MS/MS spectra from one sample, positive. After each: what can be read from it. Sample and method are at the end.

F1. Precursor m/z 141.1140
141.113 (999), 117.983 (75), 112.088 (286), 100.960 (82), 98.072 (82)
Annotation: Tentatively Methenamine, C1N2CN3CN1CN(C2)C3 or a related isomer (C6H12N4, [M+H]+). Confidence 0.56. Retention 8.2 min.
Peak assignments: m/z 98.072 C4H8N3+ (C2H5N lost); m/z 112.088 C5H10N3+ (CH3N lost); m/z 141.113 precursor
Structure candidates for C6H12N4 [M+H]+, most likely first: 44% Methenamine, C1N2CN3CN1CN(C2)C3; 21% 1,3,5,7-tetrazatricyclo[5.1.1.13,5]decane, C1N2CN1CN1CN(C1)C2; 7% 1,3,5-triazatricyclo[3.3.1.03,7]nonan-7-amine, NC12CN3CN(CN1C3)C2; 28% other

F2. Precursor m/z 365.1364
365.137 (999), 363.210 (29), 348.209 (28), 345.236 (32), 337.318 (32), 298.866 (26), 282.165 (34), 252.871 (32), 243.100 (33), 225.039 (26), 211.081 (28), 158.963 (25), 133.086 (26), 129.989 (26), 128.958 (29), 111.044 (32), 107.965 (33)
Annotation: Composition C20H22NaO5+; not identified further. This ion alone may not settle the call. Retention 8.5 min.

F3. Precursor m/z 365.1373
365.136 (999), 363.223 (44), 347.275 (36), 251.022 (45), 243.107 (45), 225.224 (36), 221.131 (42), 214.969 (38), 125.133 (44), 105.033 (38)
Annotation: Composition C20H22NaO5+; not identified further. This ion alone may not settle the call. Retention 9.2 min.

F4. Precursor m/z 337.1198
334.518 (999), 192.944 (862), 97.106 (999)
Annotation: Best ion formula, uncertain: C16H23ClNaO4+. This ion alone may not settle the call. Retention 9.4 min.

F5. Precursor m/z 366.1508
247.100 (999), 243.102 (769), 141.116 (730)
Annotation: Best ion formula, uncertain: C16H25NNaO7+. This ion alone may not settle the call. Confidence 0.79. Retention 9.6 min.
Peak assignments: m/z 243.102 C15H15O3+ (CH10NNaO4 lost)

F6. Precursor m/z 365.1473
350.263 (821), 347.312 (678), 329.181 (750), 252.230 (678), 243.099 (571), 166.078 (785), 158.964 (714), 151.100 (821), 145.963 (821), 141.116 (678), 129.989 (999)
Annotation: Best ion formula, uncertain: C19H22N2NaO4+. This ion alone may not settle the call. Retention 9.7 min.

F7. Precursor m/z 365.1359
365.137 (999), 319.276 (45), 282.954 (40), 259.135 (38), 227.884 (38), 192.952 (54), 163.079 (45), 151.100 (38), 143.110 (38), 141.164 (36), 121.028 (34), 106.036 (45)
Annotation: Composition C20H22NaO5+; not identified further. This ion alone may not settle the call. Retention 9.8 min.

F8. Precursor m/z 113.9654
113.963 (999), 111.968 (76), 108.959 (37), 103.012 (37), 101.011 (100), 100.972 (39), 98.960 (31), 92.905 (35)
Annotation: Likely inorganic or metal-containing ion. Confidence 0.80. Retention 9.9 min.

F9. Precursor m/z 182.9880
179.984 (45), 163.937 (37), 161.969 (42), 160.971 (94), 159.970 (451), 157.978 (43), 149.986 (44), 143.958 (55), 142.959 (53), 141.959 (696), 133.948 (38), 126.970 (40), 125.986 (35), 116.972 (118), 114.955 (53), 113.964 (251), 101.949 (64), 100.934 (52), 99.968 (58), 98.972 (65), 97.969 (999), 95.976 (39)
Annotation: Likely inorganic or metal-containing ion. Confidence 0.80. Retention 10.0 min.

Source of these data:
Source: Homo sapiens
Mass spectrometer: maXis
Material: skin swab
Project: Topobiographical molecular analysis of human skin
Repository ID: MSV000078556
